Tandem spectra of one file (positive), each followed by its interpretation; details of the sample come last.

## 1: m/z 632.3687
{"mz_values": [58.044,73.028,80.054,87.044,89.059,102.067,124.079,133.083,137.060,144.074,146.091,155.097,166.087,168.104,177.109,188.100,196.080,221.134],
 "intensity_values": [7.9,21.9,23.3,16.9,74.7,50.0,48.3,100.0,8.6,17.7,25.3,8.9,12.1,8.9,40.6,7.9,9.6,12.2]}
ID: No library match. No formula scored well. Small ions: 89.059 C4H9O2+, 87.044 C4H7O2+, 73.028 C3H5O2+. Possible markers: 89.059 (polyethylene glycol unit). Retention time: 5.2 min.

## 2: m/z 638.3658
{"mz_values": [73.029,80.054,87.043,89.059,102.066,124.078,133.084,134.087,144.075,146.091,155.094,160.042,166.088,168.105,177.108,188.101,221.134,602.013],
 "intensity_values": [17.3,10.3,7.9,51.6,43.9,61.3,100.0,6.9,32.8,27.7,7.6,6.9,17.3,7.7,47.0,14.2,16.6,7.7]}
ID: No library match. No formula scored well. Small ions: 89.059 C4H9O2+, 87.043 C4H7O2+, 73.029 C3H5O2+. Possible markers: 89.059 (polyethylene glycol unit). Retention time: 5.0 min.

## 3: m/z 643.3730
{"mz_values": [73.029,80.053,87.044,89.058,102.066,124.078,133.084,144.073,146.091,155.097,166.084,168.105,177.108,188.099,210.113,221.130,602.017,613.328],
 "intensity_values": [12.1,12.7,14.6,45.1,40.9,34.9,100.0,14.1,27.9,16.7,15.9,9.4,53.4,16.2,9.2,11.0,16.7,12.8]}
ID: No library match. No formula scored well. Small ions: 89.058 C4H9O2+, 87.044 C4H7O2+, 73.029 C3H5O2+. Possible markers: 89.058 (polyethylene glycol unit). Retention time: 5.1 min.

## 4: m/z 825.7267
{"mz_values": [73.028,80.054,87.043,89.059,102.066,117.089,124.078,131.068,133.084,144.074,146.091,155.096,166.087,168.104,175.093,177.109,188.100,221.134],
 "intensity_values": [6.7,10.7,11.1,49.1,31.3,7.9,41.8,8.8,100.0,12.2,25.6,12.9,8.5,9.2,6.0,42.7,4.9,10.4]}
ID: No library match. No formula scored well. Small ions: 89.059 C4H9O2+, 87.043 C4H7O2+, 73.028 C3H5O2+. Possible markers: 89.059 (polyethylene glycol unit). Retention time: 4.8 min.

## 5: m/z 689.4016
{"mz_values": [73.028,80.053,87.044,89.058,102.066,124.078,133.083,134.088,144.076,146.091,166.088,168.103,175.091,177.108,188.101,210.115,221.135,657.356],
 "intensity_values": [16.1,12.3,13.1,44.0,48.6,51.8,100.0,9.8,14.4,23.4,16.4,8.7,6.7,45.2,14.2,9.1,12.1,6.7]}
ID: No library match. No formula scored well. Small ions: 89.058 C4H9O2+, 87.044 C4H7O2+, 73.028 C3H5O2+. Possible markers: 89.058 (polyethylene glycol unit). Retention time: 5.1 min.

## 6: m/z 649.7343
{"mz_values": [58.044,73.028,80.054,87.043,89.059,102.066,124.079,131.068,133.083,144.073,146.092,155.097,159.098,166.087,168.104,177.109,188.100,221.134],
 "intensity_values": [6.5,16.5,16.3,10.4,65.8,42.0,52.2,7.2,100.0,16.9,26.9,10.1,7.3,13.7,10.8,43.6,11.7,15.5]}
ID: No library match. No formula scored well. Small ions: 89.059 C4H9O2+, 87.043 C4H7O2+, 73.028 C3H5O2+. Possible markers: 89.059 (polyethylene glycol unit). Retention time: 5.2 min.

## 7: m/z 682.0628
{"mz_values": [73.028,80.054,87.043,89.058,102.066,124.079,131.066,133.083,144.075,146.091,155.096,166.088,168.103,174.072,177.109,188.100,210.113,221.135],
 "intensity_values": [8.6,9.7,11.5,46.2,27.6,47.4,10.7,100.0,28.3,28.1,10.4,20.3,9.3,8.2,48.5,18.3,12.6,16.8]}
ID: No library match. No formula scored well. Small ions: 89.058 C4H9O2+, 87.043 C4H7O2+, 73.028 C3H5O2+. Possible markers: 89.058 (polyethylene glycol unit). Retention time: 5.1 min.

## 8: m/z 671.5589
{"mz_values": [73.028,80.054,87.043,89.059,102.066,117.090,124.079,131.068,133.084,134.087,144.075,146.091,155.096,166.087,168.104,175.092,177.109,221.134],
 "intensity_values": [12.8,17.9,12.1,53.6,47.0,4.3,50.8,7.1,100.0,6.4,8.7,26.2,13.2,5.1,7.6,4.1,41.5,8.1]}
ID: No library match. No formula scored well. Small ions: 89.059 C4H9O2+, 87.043 C4H7O2+, 73.028 C3H5O2+. Possible markers: 89.059 (polyethylene glycol unit). Retention time: 4.9 min.

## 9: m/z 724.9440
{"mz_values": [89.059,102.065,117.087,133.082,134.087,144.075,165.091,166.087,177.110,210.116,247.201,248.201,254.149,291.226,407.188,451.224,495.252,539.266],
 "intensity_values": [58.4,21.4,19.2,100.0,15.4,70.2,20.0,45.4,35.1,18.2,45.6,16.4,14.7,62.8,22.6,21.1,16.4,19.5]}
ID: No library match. No formula scored well. Small ions: 89.059 C4H9O2+. Possible markers: 89.059 (polyethylene glycol unit). Retention time: 6.5 min.

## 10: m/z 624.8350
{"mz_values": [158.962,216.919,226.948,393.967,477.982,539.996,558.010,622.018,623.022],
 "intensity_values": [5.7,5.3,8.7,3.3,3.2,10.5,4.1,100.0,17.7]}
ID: Likely inorganic or metal-containing ion. Retention time: 11.9 min.

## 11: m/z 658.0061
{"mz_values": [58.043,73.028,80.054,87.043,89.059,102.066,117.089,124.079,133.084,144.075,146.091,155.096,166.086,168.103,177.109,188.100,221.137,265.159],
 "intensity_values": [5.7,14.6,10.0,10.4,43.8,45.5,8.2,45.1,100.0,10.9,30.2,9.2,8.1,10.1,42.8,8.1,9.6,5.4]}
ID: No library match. No formula scored well. Small ions: 89.059 C4H9O2+, 87.043 C4H7O2+, 73.028 C3H5O2+. Possible markers: 89.059 (polyethylene glycol unit). Retention time: 5.2 min.

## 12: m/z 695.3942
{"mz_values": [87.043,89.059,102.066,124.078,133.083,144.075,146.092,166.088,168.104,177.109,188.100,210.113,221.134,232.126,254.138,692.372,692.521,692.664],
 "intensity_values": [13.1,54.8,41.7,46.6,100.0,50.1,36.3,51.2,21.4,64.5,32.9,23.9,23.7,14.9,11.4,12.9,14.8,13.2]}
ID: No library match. No formula scored well. Small ions: 89.059 C4H9O2+, 87.043 C4H7O2+. Possible markers: 89.059 (polyethylene glycol unit). Retention time: 5.0 min.

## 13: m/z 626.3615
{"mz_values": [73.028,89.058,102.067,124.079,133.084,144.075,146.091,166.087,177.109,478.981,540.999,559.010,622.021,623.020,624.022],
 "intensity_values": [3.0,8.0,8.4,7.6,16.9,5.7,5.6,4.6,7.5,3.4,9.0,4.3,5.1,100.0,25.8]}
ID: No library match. No formula scored well. Small ions: 89.058 C4H9O2+. Retention time: 5.1 min.

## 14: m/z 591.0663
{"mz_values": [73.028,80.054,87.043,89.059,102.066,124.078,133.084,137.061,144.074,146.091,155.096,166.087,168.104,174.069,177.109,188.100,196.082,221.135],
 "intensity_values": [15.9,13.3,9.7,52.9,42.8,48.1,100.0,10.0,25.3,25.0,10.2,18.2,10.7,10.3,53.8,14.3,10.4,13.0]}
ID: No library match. No formula scored well. Small ions: 89.059 C4H9O2+, 87.043 C4H7O2+, 73.028 C3H5O2+. Possible markers: 89.059 (polyethylene glycol unit). Retention time: 5.0 min.

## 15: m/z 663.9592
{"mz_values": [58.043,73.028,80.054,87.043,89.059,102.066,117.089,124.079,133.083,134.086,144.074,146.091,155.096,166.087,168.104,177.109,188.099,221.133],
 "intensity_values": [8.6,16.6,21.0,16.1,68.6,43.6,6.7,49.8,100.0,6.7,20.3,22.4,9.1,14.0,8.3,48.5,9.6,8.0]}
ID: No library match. No formula scored well. Small ions: 89.059 C4H9O2+, 87.043 C4H7O2+, 73.028 C3H5O2+. Possible markers: 89.059 (polyethylene glycol unit). Retention time: 5.0 min.

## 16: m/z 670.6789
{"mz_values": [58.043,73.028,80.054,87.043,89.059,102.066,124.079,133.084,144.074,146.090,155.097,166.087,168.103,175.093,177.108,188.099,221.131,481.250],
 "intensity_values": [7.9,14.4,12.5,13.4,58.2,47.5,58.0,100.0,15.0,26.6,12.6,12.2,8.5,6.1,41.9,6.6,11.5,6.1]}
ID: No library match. No formula scored well. Small ions: 89.059 C4H9O2+, 87.043 C4H7O2+, 73.028 C3H5O2+. Possible markers: 89.059 (polyethylene glycol unit). Retention time: 5.2 min.

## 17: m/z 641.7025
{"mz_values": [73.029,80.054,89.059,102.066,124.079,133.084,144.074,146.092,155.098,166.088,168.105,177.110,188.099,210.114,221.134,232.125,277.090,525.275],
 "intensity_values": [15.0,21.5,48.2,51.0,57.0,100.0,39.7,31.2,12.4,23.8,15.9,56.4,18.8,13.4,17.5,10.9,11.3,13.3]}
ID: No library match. No formula scored well. Small ions: 89.059 C4H9O2+, 73.029 C3H5O2+. Possible markers: 89.059 (polyethylene glycol unit). Retention time: 5.1 min.

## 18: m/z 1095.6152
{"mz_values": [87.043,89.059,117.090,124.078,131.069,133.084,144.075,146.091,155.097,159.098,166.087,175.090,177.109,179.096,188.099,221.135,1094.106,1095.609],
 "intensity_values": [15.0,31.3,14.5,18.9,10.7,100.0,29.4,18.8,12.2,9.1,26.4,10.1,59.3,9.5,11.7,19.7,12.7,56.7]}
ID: Best ion formula, uncertain: C48H96NaO25+. Another ion of the same compound would help confirm this. Retention time: 5.0 min.

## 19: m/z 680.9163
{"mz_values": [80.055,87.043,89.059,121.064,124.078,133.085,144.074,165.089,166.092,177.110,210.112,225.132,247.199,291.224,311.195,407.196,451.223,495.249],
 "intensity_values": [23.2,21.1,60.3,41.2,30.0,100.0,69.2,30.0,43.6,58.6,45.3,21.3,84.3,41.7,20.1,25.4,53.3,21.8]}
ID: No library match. No formula scored well. Small ions: 89.059 C4H9O2+, 87.043 C4H7O2+. Possible markers: 89.059 (polyethylene glycol unit). Retention time: 6.6 min.

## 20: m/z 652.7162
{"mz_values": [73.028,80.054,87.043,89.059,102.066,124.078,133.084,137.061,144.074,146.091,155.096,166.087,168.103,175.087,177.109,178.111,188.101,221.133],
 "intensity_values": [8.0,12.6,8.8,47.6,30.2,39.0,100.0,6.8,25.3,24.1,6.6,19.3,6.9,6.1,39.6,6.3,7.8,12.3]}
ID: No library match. No formula scored well. Small ions: 89.059 C4H9O2+, 87.043 C4H7O2+, 73.028 C3H5O2+. Possible markers: 89.059 (polyethylene glycol unit). Retention time: 5.0 min.

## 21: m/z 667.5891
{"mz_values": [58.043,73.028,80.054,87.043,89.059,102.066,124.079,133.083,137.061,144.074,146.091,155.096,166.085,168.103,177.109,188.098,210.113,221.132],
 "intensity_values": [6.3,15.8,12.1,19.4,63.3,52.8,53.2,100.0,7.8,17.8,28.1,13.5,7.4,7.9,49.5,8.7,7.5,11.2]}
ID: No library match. No formula scored well. Small ions: 89.059 C4H9O2+, 87.043 C4H7O2+, 73.028 C3H5O2+. Possible markers: 89.059 (polyethylene glycol unit). Retention time: 5.2 min.

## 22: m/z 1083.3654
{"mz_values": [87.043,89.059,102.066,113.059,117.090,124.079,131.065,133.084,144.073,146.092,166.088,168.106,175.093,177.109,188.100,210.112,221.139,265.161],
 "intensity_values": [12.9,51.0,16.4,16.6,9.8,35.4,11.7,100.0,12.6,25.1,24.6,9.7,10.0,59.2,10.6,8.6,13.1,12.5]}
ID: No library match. No formula scored well. Small ions: 89.059 C4H9O2+, 87.043 C4H7O2+. Possible markers: 89.059 (polyethylene glycol unit). Retention time: 5.0 min.

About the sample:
Organism or sample type: Homo sapiens
Instrument: impact
Study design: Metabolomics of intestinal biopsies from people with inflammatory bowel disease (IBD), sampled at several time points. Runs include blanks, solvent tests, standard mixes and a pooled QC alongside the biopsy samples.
Clinical group: inflammatory bowel disease
Material: intestinal biopsy
Keywords: IBD, Biopsy, GNPS, metabolomics
